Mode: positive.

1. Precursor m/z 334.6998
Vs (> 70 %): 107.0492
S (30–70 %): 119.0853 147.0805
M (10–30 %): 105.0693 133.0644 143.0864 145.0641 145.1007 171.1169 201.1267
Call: By mass alone: 119.0853 C9H11+, 107.0492 C7H7O+, 105.0693 C8H9+. No confident formula. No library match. RT 623 s.

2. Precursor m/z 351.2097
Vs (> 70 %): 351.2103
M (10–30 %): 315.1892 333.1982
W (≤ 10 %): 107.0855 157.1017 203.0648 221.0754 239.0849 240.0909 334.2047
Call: Losses from the precursor: 2 H2O to 315.1892. By mass alone: 107.0855 C8H11+. Formula candidates: C19H31N2O2S+ (score 0.41, explains 60%). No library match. RT 532 s.

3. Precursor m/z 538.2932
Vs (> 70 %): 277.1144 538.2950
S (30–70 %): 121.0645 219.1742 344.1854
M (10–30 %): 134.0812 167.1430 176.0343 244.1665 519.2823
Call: By mass alone: 167.1430 C11H19O+, 134.0812 C5H12NO3+, 121.0645 C8H9O+. No confident formula. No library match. RT 509 s.

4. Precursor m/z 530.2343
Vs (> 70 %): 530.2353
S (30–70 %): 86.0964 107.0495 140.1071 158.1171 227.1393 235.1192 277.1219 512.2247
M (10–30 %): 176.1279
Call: Losses from the precursor: H2O to 512.2247. By mass alone: 158.1171 C8H16NO2+, 107.0495 C7H7O+, 86.0964 C5H12N+. No confident formula. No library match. RT 537 s.

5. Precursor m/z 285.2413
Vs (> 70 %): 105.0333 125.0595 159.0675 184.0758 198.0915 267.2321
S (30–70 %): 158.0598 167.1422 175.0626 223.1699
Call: Losses from the precursor: H2O to 267.2321. No confident formula. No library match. RT 593 s.

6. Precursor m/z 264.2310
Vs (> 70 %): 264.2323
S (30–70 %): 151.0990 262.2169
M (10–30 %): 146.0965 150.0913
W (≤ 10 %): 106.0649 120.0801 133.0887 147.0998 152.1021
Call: Assigned ions: 150.0913 C9H12NO+, 120.0801 C8H10N+, 106.0649 C7H8N+. C17H30NO+; most likely C17H29NO as [M+H]+. No structure assigned. (p = 0.72). RT 549 s.

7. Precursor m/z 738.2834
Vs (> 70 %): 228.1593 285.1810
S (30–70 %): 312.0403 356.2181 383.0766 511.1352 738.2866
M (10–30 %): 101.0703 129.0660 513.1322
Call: By mass alone: 129.0660 C5H9N2O2+. No confident formula. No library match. RT 515 s.

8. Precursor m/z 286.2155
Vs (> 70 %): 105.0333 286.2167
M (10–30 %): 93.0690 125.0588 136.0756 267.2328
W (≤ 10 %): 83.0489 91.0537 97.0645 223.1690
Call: Main product ions: 136.0756 C8H10NO+, 105.0333 C7H5O+. Ion formula probably C19H28NO+. (p = 0.56). RT 589 s.

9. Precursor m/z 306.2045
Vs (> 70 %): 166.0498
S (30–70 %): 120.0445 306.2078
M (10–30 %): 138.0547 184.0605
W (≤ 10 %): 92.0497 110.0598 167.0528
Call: Main product ions: 166.0498 C8H8NO3+, 120.0445 C7H6NO+. Ion formula probably C18H28NO3+. (p = 0.76). RT 627 s.

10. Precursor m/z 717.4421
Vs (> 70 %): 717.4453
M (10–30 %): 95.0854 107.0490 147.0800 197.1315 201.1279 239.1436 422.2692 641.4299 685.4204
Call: By mass alone: 107.0490 C7H7O+, 95.0854 C7H11+. No confident formula. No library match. RT 495 s.

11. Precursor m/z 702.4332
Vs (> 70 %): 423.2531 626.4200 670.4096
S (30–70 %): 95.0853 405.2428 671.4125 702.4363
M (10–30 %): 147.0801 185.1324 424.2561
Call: Losses from the precursor: CH4O to 670.4096. Formula candidates: C43H60NO7+ (score 0.61, explains 91%). If right, neutral C43H59NO7, [M+H]+. Assuming C43H60NO7+: main product ions: 670.4096 C42H56NO6+, 626.4200 C41H56NO4+, 423.2531 C27H35O4+, 95.0853 C7H11+. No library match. RT 626 s.

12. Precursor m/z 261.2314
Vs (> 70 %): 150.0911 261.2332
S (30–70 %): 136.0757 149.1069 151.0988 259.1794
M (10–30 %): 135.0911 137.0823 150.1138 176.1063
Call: By mass alone: 149.1069 C9H13N2+, 135.0911 C8H11N2+. No confident formula. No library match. RT 561 s.

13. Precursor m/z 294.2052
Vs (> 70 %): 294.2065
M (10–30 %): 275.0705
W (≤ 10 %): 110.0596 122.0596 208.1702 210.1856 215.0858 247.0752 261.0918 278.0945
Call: By mass alone: 122.0596 C7H8NO+, 110.0596 C6H8NO+. No confident formula. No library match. RT 570 s.

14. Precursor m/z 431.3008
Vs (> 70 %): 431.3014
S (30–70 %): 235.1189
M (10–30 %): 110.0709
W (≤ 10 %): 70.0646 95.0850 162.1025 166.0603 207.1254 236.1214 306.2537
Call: By mass alone: 110.0709 C5H8N3+, 95.0850 C7H11+, 70.0646 C4H8N+. No confident formula. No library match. RT 516 s.

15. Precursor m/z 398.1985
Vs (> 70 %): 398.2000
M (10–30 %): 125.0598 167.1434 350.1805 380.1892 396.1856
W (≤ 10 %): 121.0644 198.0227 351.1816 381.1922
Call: Losses from the precursor: H2O to 380.1892. By mass alone: 125.0598 C7H9O2+, 121.0644 C8H9O+. No confident formula. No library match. RT 595 s.

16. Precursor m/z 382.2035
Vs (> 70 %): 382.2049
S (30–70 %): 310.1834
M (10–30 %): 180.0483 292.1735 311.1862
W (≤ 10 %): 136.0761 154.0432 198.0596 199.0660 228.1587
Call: Formula candidates: C20H32NO4S+ (score 0.15, explains 50%). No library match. RT 519 s.

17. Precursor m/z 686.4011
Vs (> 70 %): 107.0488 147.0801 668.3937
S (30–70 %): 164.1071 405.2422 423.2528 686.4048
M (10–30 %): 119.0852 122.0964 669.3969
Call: Losses from the precursor: H2O to 668.3937. Formula candidates: C42H56NO7+ (score 0.53, explains 95%). If right, neutral C42H55NO7, [M+H]+. Assuming C42H56NO7+: main product ions: 668.3937 C42H54NO6+, 423.2528 C27H35O4+, 147.0801 C10H11O+, 107.0488 C7H7O+. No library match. RT 635 s.

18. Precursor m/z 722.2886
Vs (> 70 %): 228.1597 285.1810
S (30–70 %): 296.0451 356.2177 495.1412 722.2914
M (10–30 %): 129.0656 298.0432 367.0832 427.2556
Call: By mass alone: 129.0656 C5H9N2O2+. No confident formula. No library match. RT 538 s.

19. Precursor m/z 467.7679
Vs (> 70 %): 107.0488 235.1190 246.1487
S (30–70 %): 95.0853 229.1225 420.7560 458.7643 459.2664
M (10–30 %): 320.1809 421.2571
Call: By mass alone: 107.0488 C7H7O+, 95.0853 C7H11+. No confident formula. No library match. RT 525 s.

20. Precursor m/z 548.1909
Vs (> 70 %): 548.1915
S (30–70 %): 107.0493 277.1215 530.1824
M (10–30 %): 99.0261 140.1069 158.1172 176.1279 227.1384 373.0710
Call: Losses from the precursor: H2O to 530.1824. C23H38N3O6S3+; most likely C23H37N3O6S3 as [M+H]+. No structure assigned. Likely class: Peptidomimetics. (p = 0.98). RT 492 s.

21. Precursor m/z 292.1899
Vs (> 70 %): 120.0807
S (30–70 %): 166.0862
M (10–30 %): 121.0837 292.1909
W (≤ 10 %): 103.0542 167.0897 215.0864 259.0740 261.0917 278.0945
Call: Assigned ions: 166.0862 C9H12NO2+, 120.0807 C8H10N+. Tentatively Phe-C8:0, CCCCCCCC(=O)NC(Cc1ccccc1)C(=O)O (C17H25NO3, [M+H]+). Likely class: Carboxylic acids and derivatives. (p = 0.68). RT 588 s.
Candidates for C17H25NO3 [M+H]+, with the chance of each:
- Phe-C8:0, CCCCCCCC(=O)NC(Cc1ccccc1)C(=O)O: 0.68
- none of these: 0.32

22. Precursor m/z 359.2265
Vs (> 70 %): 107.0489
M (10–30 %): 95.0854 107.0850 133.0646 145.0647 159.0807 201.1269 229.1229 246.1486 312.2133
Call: By mass alone: 107.0850 C8H11+, 107.0489 C7H7O+, 95.0854 C7H11+. No confident formula. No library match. RT 494 s.

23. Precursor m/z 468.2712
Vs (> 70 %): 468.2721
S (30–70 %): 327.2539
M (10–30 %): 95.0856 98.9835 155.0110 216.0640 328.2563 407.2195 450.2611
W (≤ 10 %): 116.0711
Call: Losses from the precursor: H2O to 450.2611, C2H8NO4P to 327.2539. Assigned ions: 450.2611 C21H41NO7P+, 407.2195 C19H36O7P+, 155.0110 C3H8O5P+. Ion formula C21H43NO8P+; adduct and structure open. Likely class: Glycerophospholipids. (p = 0.92). RT 598 s.

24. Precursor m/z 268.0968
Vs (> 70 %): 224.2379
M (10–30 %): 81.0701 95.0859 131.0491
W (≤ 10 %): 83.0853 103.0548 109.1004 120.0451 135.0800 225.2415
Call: Ion formula probably C16H14NO3+. A better scan would help confirm this. Much of the strong signal is not assigned to this ion. RT 576 s.

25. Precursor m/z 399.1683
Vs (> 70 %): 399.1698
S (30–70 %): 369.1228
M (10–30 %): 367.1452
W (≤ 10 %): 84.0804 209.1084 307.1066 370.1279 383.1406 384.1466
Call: Fragment formulas: 369.1228 C23H17N2O3+, 307.1066 C18H15N2O3+, 84.0804 C5H10N+. C25H23N2O3+; most likely C25H22N2O3 as [M+H]+. No structure assigned. (p = 0.75). RT 529 s.
Candidates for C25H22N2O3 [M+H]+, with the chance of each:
- COc1ccc2c(c1OC)C(=O)N1c3ccccc3N=C(c3ccc(C)cc3)CC21: 0.07
- COc1ccc2c(c1OC)C(=O)N1c3ccc(C)cc3N=C(c3ccccc3)CC21: 0.06
- none of these: 0.87

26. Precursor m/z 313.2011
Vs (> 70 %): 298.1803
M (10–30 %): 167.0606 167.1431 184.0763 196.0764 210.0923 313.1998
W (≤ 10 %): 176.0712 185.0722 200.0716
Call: By mass alone: 167.1431 C11H19O+, 167.0606 C11H7N2+. No confident formula. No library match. RT 596 s.

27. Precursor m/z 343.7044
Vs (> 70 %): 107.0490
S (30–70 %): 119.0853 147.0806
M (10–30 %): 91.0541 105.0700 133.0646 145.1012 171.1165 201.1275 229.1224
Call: By mass alone: 119.0853 C9H11+, 107.0490 C7H7O+, 105.0700 C8H9+. No confident formula. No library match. RT 621 s.

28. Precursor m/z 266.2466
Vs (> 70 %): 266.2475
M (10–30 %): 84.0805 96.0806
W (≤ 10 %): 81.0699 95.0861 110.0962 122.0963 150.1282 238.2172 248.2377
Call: Losses from the precursor: H2O to 248.2377, C2H4 to 238.2172. Ion formula C17H32NO+; adduct and structure open. A better scan would help confirm this. (p = 0.97). RT 531 s.

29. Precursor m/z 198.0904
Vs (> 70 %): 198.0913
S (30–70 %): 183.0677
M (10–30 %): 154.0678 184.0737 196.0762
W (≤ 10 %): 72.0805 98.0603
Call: C13H12NO+; most likely C13H11NO as [M+H]+. No structure assigned. RT 558 s.

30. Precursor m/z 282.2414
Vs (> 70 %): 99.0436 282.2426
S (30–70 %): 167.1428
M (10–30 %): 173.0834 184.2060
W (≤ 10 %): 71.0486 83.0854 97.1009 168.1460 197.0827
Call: Ion formula probably C17H32NO2+. (p = 0.87). RT 628 s.

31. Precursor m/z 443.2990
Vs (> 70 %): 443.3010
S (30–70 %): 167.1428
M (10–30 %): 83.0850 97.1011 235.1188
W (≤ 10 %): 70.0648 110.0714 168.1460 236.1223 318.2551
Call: Ion formula probably C25H39N4O3+. (p = 0.65). RT 523 s.

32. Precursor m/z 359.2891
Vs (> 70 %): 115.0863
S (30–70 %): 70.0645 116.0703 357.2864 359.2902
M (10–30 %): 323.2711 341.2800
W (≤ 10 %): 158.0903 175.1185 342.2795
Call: Losses from the precursor: H2O to 341.2800. [M+H]+ of C19H38N2O4; probably 3-hydroxytetradecanoyl ornithine, CCCCCCCCCCCC(O)CC(=O)NC(CCCN)C(=O)O or a near isomer. Likely class: Carboxylic acids and derivatives. (p = 0.87). RT 529 s.
Candidates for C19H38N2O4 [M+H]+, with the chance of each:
- 3-hydroxytetradecanoyl ornithine, CCCCCCCCCCCC(O)CC(=O)NC(CCCN)C(=O)O: 0.87
- none of these: 0.13

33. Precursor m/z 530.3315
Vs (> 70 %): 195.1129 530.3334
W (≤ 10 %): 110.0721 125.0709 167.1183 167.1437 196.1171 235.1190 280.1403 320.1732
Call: By mass alone: 167.1183 C9H15N2O+. Formula candidates: C28H44N5O5+ (score 0.12, explains 81%). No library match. RT 526 s.

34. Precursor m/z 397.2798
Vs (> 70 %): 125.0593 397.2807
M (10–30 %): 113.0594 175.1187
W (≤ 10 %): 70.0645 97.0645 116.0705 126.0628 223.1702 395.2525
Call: By mass alone: 125.0593 C7H9O2+, 113.0594 C6H9O2+, 97.0645 C6H9O+. No confident formula. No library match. RT 506 s.

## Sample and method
Source: Burkholderia thailandensis
Acquired on: impact II
Preparation in this study: Ethyl acetate extraction of cultures (solid phase extraction C18 for Burkholderia); reverse phase C18 LC-MS on a Bruker impact II, positive electrospray; sulfadimethoxine internal standard.
Run details: material: bacterial culture extract
Tags: microbeMAAST, Burkholderia, Virbrio
